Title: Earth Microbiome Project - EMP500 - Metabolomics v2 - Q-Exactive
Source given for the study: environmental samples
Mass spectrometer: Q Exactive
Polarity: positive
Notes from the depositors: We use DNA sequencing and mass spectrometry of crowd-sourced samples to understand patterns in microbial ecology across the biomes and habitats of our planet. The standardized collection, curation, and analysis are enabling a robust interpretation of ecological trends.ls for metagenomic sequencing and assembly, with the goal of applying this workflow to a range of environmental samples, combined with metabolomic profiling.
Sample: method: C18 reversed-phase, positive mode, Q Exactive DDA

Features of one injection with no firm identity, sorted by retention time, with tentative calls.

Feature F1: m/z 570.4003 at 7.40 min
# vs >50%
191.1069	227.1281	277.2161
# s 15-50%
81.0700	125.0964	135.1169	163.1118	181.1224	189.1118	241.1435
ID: Ion formula probably C31H56NO8+.
Peak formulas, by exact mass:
- m/z 277.2161 C18H29O2+
- m/z 241.1435 C13H21O4+
- m/z 227.1281 C12H19O4+
- m/z 191.1069 C12H15O2+
- m/z 189.1118 C9H17O4+
- m/z 181.1224 C11H17O2+
- m/z 163.1118 C11H15O+
- m/z 125.0964 C8H13O+
- m/z 81.0700 C6H9+

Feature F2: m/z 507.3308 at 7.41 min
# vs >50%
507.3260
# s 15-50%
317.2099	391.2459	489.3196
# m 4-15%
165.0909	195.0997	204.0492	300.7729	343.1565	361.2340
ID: Neutral losses: H2O to 489.3196. Formula candidates: C28H44N4NaO3+ (score 0.09, explains 68%).

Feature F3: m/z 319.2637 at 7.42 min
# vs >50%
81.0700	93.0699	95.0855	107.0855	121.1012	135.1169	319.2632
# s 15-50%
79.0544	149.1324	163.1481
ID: A weak lead: FA 20:3;O methyl ester, C21H36O3, [M+H-H2O]+.
Peak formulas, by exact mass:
- m/z 319.2632 C21H35O2+ (precursor)
- m/z 163.1481 C12H19+ loss of C9H16O2
- m/z 149.1324 C11H17+ loss of C10H18O2
- m/z 107.0855 C8H11+
- m/z 95.0855 C7H11+
- m/z 93.0699 C7H9+
- m/z 81.0700 C6H9+
- m/z 79.0544 C6H7+
